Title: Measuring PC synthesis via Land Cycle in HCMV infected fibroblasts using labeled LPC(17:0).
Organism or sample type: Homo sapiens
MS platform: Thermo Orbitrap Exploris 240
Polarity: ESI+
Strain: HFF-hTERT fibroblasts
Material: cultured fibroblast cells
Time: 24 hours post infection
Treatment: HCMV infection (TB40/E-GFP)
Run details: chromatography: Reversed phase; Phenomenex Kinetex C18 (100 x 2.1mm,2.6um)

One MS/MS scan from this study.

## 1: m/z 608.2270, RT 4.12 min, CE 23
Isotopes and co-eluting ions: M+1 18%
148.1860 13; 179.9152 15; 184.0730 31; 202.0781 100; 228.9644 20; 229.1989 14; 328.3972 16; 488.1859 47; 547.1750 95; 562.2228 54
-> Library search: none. Candidate ion formulas, none certain: C28H38N3O10S+ (score 0.29, explains 81%). Losses from the precursor: CH2O2 to 562.2228.
